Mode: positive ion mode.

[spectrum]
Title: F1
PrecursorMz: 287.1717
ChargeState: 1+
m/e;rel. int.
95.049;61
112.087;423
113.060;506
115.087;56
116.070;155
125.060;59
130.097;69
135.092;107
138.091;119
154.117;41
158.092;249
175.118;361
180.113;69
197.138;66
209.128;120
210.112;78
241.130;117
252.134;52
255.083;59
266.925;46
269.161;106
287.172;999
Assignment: Likely formula C12H22N4O4 ([M+H]+, ion C12H23N4O4+). Confidence 0.76. Observed at 0.5 min.
Fragment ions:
- m/z 95.049 C6H7O+ (C6H16N4O3 lost)
- m/z 112.087 C5H10N3+ (C7H13NO4 lost)
- m/z 113.060 C6H9O2+ (C6H14N4O2 lost)
- m/z 115.087 C5H11N2O+ (C7H12N2O3 lost)
- m/z 116.070 C5H10NO2+ (C7H13N3O2 lost)
- m/z 125.060 C7H9O2+ (C5H14N4O2 lost)
- m/z 130.097 C5H12N3O+ (C7H11NO3 lost)
- m/z 138.091 C8H12NO+ (C4H11N3O3 lost)
- m/z 158.092 C6H12N3O2+ (C6H11NO2 lost)
- m/z 175.118 C6H15N4O2+ (C6H8O2 lost)
- m/z 180.113 C9H14N3O+ (C3H9NO3 lost)
- m/z 197.138 C9H17N4O+ (C3H6O3 lost)
- m/z 209.128 C11H17N2O2+ (CH6N2O2 lost)
- m/z 210.112 C11H16NO3+ (CH7N3O lost)
- m/z 241.130 C10H17N4O3+ (C2H6O lost)
- m/z 252.134 C12H18N3O3+ (H2O + NH3 lost)
- m/z 269.161 C12H21N4O3+ (H2O lost)
- m/z 287.172 C12H23N4O4+ (precursor)

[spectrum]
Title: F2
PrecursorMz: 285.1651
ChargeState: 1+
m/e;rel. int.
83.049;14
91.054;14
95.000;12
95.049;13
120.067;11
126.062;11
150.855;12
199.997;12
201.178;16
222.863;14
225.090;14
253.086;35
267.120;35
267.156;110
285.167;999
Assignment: Ion formula probably C13H26NaO5+. Observed at 1.0 min.

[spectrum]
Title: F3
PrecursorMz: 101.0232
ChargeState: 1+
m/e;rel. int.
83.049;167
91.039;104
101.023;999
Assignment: Ion formula probably C4H5O3+. A better scan would help confirm this. Observed at 1.6 min.

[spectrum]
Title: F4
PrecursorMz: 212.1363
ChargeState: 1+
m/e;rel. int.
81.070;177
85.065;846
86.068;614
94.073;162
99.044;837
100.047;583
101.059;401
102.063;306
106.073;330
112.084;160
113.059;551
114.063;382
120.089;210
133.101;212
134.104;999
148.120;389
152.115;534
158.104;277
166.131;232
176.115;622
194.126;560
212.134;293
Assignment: The ion is C12H19O3+. What was isolated is the M+1 isotope of that ion. Observed at 2.7 min.

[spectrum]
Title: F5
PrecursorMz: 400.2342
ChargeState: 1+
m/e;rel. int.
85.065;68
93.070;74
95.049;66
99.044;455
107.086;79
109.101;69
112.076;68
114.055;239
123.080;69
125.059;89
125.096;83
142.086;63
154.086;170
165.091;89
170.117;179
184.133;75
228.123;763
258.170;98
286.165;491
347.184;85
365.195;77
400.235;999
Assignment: Low-mass fragments fit 154.086 C8H12NO2+, 142.086 C7H12NO2+, 114.055 C5H8NO2+, 112.076 C6H10NO+, 109.101 C8H13+, 107.086 C8H11+, 99.044 C5H7O2+, 95.049 C6H7O+, 93.070 C7H9+, 85.065 C5H9O+. Ranked ion formulas (unconfirmed): C20H34NO7+, score 0.38. Observed at 3.7 min.

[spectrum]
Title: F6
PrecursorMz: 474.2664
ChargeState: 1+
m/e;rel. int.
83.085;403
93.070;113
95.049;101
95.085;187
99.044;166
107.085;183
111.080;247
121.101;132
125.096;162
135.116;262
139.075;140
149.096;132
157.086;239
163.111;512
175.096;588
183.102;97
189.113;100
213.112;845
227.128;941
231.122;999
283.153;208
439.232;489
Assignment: Low-mass fragments fit 157.086 C8H13O3+, 135.116 C10H15+, 111.080 C7H11O+, 107.085 C8H11+, 99.044 C5H7O2+, 95.085 C7H11+, 95.049 C6H7O+, 93.070 C7H9+, 83.085 C6H11+. Observed at 4.5 min.

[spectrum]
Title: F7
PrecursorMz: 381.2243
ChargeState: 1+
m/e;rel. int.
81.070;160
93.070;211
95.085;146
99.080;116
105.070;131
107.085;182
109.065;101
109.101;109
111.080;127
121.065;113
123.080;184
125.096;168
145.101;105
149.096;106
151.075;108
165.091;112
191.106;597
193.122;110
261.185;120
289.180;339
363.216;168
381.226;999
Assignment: Low-mass fragments fit 165.091 C10H13O2+, 149.096 C10H13O+, 145.101 C11H13+, 121.065 C8H9O+, 111.080 C7H11O+, 109.101 C8H13+, 109.065 C7H9O+, 107.085 C8H11+, 105.070 C8H9+, 99.080 C6H11O+, 95.085 C7H11+, 93.070 C7H9+, 81.070 C6H9+. Ranked ion formulas (unconfirmed): C19H34NaO6+, score 0.23. Observed at 4.5 min.

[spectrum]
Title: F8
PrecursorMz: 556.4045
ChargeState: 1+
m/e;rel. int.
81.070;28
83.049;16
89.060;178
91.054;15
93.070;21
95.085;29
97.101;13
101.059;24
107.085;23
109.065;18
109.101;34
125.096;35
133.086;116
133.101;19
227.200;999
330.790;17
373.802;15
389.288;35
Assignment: Likely formula C27H54O10 ([M+NH4]+, ion C27H58NO10+). Likely class: Glycerolipids. A better scan would help confirm this. Confidence 0.89. Observed at 6.0 min.
Fragment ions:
- m/z 89.060 C4H9O2+
- m/z 133.086 C6H13O3+
- m/z 227.200 C14H27O2+
Chance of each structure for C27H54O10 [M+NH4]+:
- 7% CCCCCCCCCCCC(=O)OCCOCC(O)COCCOCCOCCOCCOCCO (in silico)
- 6% CCCCCCCCCCCC(=O)OCCOCCOCC(O)COCCOCCOCCOCCO (in silico)
- 87% something else

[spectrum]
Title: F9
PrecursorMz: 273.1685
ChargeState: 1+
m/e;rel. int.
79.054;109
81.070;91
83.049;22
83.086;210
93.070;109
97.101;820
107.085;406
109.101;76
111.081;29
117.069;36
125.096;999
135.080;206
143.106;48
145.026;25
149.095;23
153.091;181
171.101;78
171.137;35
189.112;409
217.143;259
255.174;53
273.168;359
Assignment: Likely formula C14H24O5 ([M+H]+, ion C14H25O5+). Confidence 0.83. Observed at 6.1 min.
Fragment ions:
- m/z 79.054 C6H7+ (C8H18O5 lost)
- m/z 81.070 C6H9+ (C8H16O5 lost)
- m/z 83.086 C6H11+ (C8H14O5 lost)
- m/z 93.070 C7H9+ (C7H16O5 lost)
- m/z 97.101 C7H13+ (C7H12O5 lost)
- m/z 107.085 C8H11+ (C6H14O5 lost)
- m/z 109.101 C8H13+ (C6H12O5 lost)
- m/z 143.106 C8H15O2+ (C6H10O3 lost)
- m/z 153.091 C9H13O2+ (C5H12O3 lost)
- m/z 171.101 C9H15O3+ (C5H10O2 lost)
- m/z 189.112 C9H17O4+ (C5H8O lost)
- m/z 217.143 C11H21O4+ (C3H4O lost)
- m/z 273.168 C14H25O5+ (precursor)

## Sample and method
Organism listed for the study: Homo sapiens
Acquired on: Q Exactive
Run details: extract: ethanol; setting: house; material: surface swab
Dataset: Homechem LCMS data
Repository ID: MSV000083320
